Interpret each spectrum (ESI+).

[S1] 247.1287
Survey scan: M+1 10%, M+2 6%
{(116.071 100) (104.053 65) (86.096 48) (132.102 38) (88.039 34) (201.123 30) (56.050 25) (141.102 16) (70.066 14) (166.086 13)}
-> Tentatively Asp-Ile, CCC(C)C(NC(=O)C(N)CC(=O)O)C(=O)O or a related isomer (C10H18N2O5, [M+H]+). Likely class: Carboxylic acids and derivatives. tR 227 s. Collision energy 30.
Peak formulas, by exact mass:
- 56.050 C3H6N+ (C7H13NO5 lost)
- 70.066 C4H8N+ (C6H11NO5 lost)
- 86.096 C5H12N+ (C5H7NO5 lost)
- 88.039 C3H6NO2+ (C7H13NO3 lost)
- 116.071 C5H10NO2+ (C5H9NO3 lost)
- 132.102 C6H14NO2+ (C4H5NO3 lost)
- 141.102 C7H13N2O+ (C3H6O4 lost)
- 166.086 C9H12NO2+ (CH7NO3 lost)
- 201.123 C9H17N2O3+ (CH2O2 lost)
Ranked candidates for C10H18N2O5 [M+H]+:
- Asp-Ile, CCC(C)C(NC(=O)C(N)CC(=O)O)C(=O)O: 63%
- aspartylleucine, CC(C)CC(NC(=O)C(N)CC(=O)O)C(=O)O: 11%
- other: 26%

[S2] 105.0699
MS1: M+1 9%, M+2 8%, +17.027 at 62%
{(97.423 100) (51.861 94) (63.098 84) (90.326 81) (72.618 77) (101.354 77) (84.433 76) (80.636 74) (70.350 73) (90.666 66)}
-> Tentative composition C8H9+. Possibly formed in the source. Some main peaks are unassigned, so the spectrum may be mixed. tR 231 s. Collision energy 30.

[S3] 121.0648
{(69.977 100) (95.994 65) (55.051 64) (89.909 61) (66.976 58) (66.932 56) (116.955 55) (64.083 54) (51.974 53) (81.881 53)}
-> Tentative composition C8H9O+. Possibly formed in the source. Some main peaks are unassigned, so the spectrum may be mixed. The spectrum may be mixed. tR 240 s. Collision energy 30.

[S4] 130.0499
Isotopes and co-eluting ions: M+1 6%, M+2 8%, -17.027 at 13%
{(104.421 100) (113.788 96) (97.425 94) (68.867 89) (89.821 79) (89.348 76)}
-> Composition C5H8NO3+; not identified further. Possibly formed in the source. Some main peaks are unassigned, so the spectrum may be mixed. tR 242 s. Collision energy 30.

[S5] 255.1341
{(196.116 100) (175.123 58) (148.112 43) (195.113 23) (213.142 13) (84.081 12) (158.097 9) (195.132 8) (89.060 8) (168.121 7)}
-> Composition C12H19N2O4+; not identified further. This ion alone may not settle the call. The spectrum may be mixed. tR 244 s. Collision energy 30.
Peak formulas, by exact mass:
- 84.081 C5H10N+ (C7H9NO4 lost)
- 89.060 C4H9O2+ (C8H10N2O2 lost)
- 148.112 C10H14N+ (C2H5NO4 lost)
- 158.097 C11H12N+ (CH7NO4 lost)
- 175.123 C11H15N2+ (CH4O4 lost)
- 195.113 C10H15N2O2+ (C2H4O2 lost)

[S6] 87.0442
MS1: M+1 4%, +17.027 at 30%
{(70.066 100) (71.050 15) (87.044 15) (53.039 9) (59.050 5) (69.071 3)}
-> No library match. Formula: undetermined. Small ions: 71.050 C4H7O+, 59.050 C3H7O+, 53.039 C4H5+. tR 245 s. Collision energy 30.

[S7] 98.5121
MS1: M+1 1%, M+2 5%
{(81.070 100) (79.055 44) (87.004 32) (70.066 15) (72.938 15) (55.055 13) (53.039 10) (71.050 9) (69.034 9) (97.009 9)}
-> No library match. Formula: undetermined. tR 245 s. Collision energy 30.

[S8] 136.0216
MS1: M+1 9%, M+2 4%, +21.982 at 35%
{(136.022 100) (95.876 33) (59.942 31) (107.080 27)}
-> Tentative composition C7H6NS+. tR 259 s. Collision energy 30.

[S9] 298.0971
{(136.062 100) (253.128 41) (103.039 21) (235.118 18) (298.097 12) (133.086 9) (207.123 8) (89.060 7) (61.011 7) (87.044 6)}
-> [M+H]+ of C11H15N5O3S, probably 5'-methylthioadenosine, CSCC1OC(n2cnc3c(N)ncnc32)C(O)C1O. The spectrum may be mixed. tR 263 s. Collision energy 30.
Peak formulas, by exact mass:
- 61.011 C2H5S+
- 87.044 C4H7O2+
- 103.039 C4H7O3+ (C7H9N5S lost)
- 136.062 C5H6N5+ protonated adenine
- 298.097 C11H16N5O3S+ (precursor)
Ranked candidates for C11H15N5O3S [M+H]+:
- 5'-methylthioadenosine, CSCC1OC(n2cnc3c(N)ncnc32)C(O)C1O: 89%
- other: 11%

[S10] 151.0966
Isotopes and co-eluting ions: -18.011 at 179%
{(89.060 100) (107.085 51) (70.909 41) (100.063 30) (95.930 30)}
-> Composition C6H15O4+; not identified further. Possibly formed in the source. Some main peaks are unassigned, so the spectrum may be mixed. tR 270 s. Collision energy 30.

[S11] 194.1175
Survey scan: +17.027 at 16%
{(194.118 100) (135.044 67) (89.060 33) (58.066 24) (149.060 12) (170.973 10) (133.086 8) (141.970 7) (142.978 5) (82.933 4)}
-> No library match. Formula: undetermined. Precursor loses C2H7N to 149.060, C3H9N to 135.044. Small ions: 89.060 C4H9O2+, 58.066 C3H8N+. Commonly read as 89.060 (polyethylene glycol unit), though other structures fit. tR 272 s. Collision energy 30.

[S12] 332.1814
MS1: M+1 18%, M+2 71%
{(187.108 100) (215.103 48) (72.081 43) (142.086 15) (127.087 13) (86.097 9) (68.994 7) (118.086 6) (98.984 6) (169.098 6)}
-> Tentatively Asp-Val-Val, CC(C)C(NC(=O)C(NC(=O)C(N)CC(=O)O)C(C)C)C(=O)O or a related isomer (C14H25N3O6, [M+H]+). tR 273 s. Collision energy 30.
Peak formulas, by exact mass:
- 72.081 C4H10N+
- 86.097 C5H12N+
- 118.086 C5H12NO2+
- 127.087 C6H11N2O+
- 142.086 C7H12NO2+ (C7H14N2O4 lost)
- 169.098 C8H13N2O2+ (C6H13NO4 lost)
- 187.108 C8H15N2O3+ (C6H11NO3 lost)
- 215.103 C9H15N2O4+ (C5H11NO2 lost)
Ranked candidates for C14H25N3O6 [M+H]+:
- Asp-Val-Val, CC(C)C(NC(=O)C(NC(=O)C(N)CC(=O)O)C(C)C)C(=O)O: 63%
- other: 37%

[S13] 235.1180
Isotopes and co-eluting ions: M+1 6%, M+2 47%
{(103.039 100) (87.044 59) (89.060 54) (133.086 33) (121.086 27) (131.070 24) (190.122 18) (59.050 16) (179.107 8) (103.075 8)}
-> Likely formula C10H18O6 ([M+H]+, ion C10H19O6+). tR 273 s. Collision energy 30.
Peak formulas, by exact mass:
- 59.050 C3H7O+ (C7H12O5 lost)
- 87.044 C4H7O2+ (C6H12O4 lost)
- 89.060 C4H9O2+ (C6H10O4 lost)
- 103.039 C4H7O3+ (C6H12O3 lost)
- 103.075 C5H11O2+ (C5H8O4 lost)
- 121.086 C5H13O3+ (C5H6O3 lost)
- 131.070 C6H11O3+ (C4H8O3 lost)
Ranked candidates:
- O=C1COCCOCCOCCOCCO1 as [M+H]+ (in silico): 12%
- O=C(CO)OCCOCCOCCOCCO as [M+H-H2O]+: 5%
- other: 83%

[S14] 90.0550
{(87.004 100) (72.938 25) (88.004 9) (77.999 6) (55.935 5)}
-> Composition C3H8NO2+; not identified further. Some main peaks are unassigned, so the spectrum may be mixed. tR 275 s. Collision energy 30.

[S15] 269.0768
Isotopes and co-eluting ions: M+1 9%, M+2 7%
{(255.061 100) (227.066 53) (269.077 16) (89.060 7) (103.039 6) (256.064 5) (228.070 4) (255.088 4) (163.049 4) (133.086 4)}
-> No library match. Tentative formulas, best first: C11H13N2O6+ (score 0.76, explains 74%). Top candidate: [M+H]+ of C11H12N2O6. Under C11H13N2O6+: fragment formulas: 255.061 C10H11N2O6+, 227.066 C9H11N2O5+, 103.039 C4H7O3+, 89.060 C4H9O2+. Precursor loses C2H2O to 227.066. tR 277 s. Collision energy 30.

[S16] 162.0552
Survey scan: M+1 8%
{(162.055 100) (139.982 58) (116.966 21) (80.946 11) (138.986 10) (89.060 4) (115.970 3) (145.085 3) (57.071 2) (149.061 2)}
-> Composition C9H8NO2+; not identified further. A better scan would help confirm this. Some main peaks are unassigned, so the spectrum may be mixed. tR 280 s. Collision energy 30.

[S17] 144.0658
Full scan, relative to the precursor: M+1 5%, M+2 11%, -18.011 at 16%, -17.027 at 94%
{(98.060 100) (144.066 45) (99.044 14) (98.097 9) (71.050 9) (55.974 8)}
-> Likely formula C6H9NO3 ([M+H]+, ion C6H10NO3+). tR 285 s. Collision energy 30.
Peak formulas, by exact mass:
- 71.050 C4H7O+ (C2H3NO2 lost)
- 98.060 C5H8NO+ (CH2O2 lost)
- 99.044 C5H7O2+ (CH3NO lost)
- 144.066 C6H10NO3+ (precursor)
Ranked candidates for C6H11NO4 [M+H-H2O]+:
- 2-Amino-3-methylpentanedioic acid, CC(CC(=O)O)C(N)C(=O)O: 10%
- other: 90%

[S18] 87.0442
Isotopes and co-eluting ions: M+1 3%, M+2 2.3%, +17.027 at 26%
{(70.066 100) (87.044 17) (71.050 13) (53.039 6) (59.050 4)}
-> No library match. Formula: undetermined. Small ions: 71.050 C4H7O+, 53.039 C4H5+. tR 288 s. Collision energy 30.

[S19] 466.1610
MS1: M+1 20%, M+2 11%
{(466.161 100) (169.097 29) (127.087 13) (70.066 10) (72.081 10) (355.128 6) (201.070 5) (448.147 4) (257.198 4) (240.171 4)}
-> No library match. Tentative formulas, best first: C24H24N3O7+ (score 0.77, explains 80%). Top candidate: [M+H]+ of C24H23N3O7. Under C24H24N3O7+: assigned ions: 355.128 C19H19N2O5+, 201.070 C16H9+, 169.097 C8H13N2O2+, 127.087 C6H11N2O+, 72.081 C4H10N+, 70.066 C4H8N+. tR 290 s. Collision energy 30.

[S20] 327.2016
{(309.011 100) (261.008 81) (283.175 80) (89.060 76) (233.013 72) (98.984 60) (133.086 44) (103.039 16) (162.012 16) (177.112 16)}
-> Tentative composition C14H31O8+. Some main peaks are unassigned, so the spectrum may be mixed. The spectrum may be mixed. tR 298 s. Collision energy 30.

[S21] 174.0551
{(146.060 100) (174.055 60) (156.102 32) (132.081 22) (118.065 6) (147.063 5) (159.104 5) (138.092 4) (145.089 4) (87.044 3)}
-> Tentative composition C10H8NO2+. The call may need more than this one scan. The spectrum may be mixed. tR 299 s. Collision energy 30.
Peak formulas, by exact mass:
- 118.065 C8H8N+ (C2O2 lost)
- 146.060 C9H8NO+ (CO lost)
- 174.055 C10H8NO2+ (precursor)
Ranked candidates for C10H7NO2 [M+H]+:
- 2-quinolinecarboxylic acid, O=C(O)c1ccc2ccccc2n1: 51%
- other: 49%

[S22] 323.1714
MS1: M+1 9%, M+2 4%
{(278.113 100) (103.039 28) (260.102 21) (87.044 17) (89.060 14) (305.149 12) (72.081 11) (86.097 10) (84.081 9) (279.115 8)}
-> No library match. Tentative formulas, best first: C15H23N4O4+ (score 0.80, explains 82%). Top candidate: [M+H]+ of C15H22N4O4. Under C15H23N4O4+: fragment formulas: 278.113 C13H16N3O4+, 260.102 C13H14N3O3+, 103.039 C4H7O3+, 87.044 C4H7O2+, 86.097 C5H12N+, 84.081 C5H10N+, 72.081 C4H10N+. Precursor loses C2H7N to 278.113. tR 300 s. Collision energy 30.

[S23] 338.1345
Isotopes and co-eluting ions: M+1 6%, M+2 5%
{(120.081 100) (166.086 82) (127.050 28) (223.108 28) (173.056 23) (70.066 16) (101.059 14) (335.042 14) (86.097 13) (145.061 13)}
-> Tentatively Asp-Gly-Phe, NC(CC(=O)O)C(=O)NCC(=O)NC(Cc1ccccc1)C(=O)O or a related isomer (C15H19N3O6, [M+H]+). tR 301 s. Collision energy 30.
Peak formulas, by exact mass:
- 70.066 C4H8N+
- 86.097 C5H12N+
- 101.059 C5H9O2+
- 120.081 C8H10N+
- 127.050 C5H7N2O2+
- 145.061 C5H9N2O3+ (C10H11NO3 lost)
- 166.086 C9H12NO2+ (C6H8N2O4 lost)
- 173.056 C6H9N2O4+ (C9H11NO2 lost)
- 223.108 C11H15N2O3+ (C4H5NO3 lost)
Ranked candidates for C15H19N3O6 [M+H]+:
- Asp-Gly-Phe, NC(CC(=O)O)C(=O)NCC(=O)NC(Cc1ccccc1)C(=O)O: 61%
- other: 39%

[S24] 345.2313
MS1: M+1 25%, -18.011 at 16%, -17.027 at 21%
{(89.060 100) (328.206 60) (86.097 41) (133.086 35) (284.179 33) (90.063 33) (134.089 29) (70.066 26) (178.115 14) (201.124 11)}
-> Composition C14H34NO8+; not identified further. The selected precursor is its M+1 isotope peak. tR 302 s. Collision energy 30.

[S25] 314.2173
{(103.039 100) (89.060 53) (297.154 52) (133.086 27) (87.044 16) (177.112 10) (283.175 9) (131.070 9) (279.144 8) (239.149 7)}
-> Tentative composition C13H32NO7+. The spectrum may be mixed. tR 302 s. Collision energy 30.
Peak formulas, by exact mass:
- 87.044 C4H7O2+
- 89.060 C4H9O2+
- 103.039 C4H7O3+
- 131.070 C6H11O3+ (C7H21NO4 lost)
- 239.149 C10H23O6+ (C3H9NO lost)
- 283.175 C12H27O7+ (CH5N lost)

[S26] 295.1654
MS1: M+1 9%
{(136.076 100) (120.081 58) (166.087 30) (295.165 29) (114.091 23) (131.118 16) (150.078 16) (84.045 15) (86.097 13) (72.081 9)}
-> Likely H-Tyr-Leu-OH, CC(C)CC(NC(=O)C(N)Cc1ccc(O)cc1)C(=O)O or a close isomer (C15H22N2O4, [M+H]+). tR 303 s. Collision energy 30.
Peak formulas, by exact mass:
- 72.081 C4H10N+
- 84.045 C4H6NO+
- 86.097 C5H12N+
- 114.091 C6H12NO+ (C9H11NO3 lost)
- 120.081 C8H10N+ (C7H13NO4 lost)
- 131.118 C6H15N2O+ (C9H8O3 lost)
- 136.076 C8H10NO+ (C7H13NO3 lost)
- 166.087 C9H12NO2+ (C6H11NO2 lost)
- 295.165 C15H23N2O4+ (precursor)
Ranked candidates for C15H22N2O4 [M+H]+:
- H-Tyr-Ile-OH, CCC(C)C(NC(=O)C(N)Cc1ccc(O)cc1)C(=O)O: 14%
- H-Tyr-Leu-OH, CC(C)CC(NC(=O)C(N)Cc1ccc(O)cc1)C(=O)O: 13%
- other: 73%

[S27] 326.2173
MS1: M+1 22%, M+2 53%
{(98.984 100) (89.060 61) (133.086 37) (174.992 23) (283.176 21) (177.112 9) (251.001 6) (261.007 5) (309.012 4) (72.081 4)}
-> Tentative composition C14H32NO7+. Some main peaks are unassigned, so the spectrum may be mixed. tR 303 s. Collision energy 30.

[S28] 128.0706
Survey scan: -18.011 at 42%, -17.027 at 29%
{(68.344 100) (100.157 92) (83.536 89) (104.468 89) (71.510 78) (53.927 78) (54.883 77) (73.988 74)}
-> Tentative composition C6H10NO2+. This ion alone may not settle the call. Some main peaks are unassigned, so the spectrum may be mixed. tR 304 s. Collision energy 30.

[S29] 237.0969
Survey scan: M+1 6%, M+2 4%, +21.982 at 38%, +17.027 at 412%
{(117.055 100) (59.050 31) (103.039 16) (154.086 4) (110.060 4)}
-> Likely formula C9H16O7 ([M+H]+, ion C9H17O7+). Likely class: Carboxylic acids and derivatives. tR 311 s. Collision energy 30.
Peak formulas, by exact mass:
- 59.050 C3H7O+ (C6H10O6 lost)
- 103.039 C4H7O3+ (C5H10O4 lost)
- 117.055 C5H9O3+ (C4H8O4 lost)

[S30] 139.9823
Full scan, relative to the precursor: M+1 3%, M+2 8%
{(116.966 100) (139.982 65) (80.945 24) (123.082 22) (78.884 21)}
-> Reads as inorganic or metal-containing ion. tR 313 s. Collision energy 30.

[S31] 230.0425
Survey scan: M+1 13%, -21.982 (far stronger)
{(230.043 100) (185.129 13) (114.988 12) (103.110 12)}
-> Composition C10H9NNaO4+; not identified further. This ion alone may not settle the call. tR 319 s. Collision energy 30.

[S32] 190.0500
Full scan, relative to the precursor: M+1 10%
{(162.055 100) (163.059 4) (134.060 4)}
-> Tentatively Kynurenic acid, O=C(O)c1cc(=O)c2ccccc2[nH]1 or a related isomer (C10H7NO3, [M+H]+). Likely class: Quinolines and derivatives. tR 320 s. Collision energy 30.
Peak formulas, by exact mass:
- 162.055 C9H8NO2+ (CO lost)
Ranked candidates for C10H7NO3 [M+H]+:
- Kynurenic acid, O=C(O)c1cc(=O)c2ccccc2[nH]1: 42%
- 8-hydroxy-2-quinolinecarboxylic acid, O=C(O)c1ccc2cccc(O)c2n1: 5%
- other: 53%

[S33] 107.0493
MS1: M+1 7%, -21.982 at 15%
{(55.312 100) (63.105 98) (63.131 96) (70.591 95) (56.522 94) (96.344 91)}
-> Composition C7H7O+; not identified further. Possibly formed in the source. Some main peaks are unassigned, so the spectrum may be mixed. tR 320 s. Collision energy 30.

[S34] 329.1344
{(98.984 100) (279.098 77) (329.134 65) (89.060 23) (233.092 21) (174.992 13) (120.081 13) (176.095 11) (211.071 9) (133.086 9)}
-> Likely formula C14H20N2O7 ([M+H]+, ion C14H21N2O7+). A better scan would help confirm this. The spectrum may be mixed. tR 325 s. Collision energy 30.
Peak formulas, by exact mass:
- 89.060 C4H9O2+
- 120.081 C8H10N+
- 176.095 C10H12N2O+•
- 211.071 C9H11N2O4+ (C5H10O3 lost)
- 233.092 C12H13N2O3+ (C2H8O4 lost)
- 279.098 C13H15N2O5+ (CH6O2 lost)
- 329.134 C14H21N2O7+ (precursor)
Ranked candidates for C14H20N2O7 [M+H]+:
- CC=C(NC1=C(OC)C(=NCC(=O)O)CC(O)(CO)C1)C(=O)O: 17%
- COC1=C(NC(C(=O)O)C(C)O)C=C(CO)CC1=NCC(=O)O (in silico): 6%
- other: 77%

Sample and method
Acquired on: Thermo Scientific Q Exactive Plus
Accession: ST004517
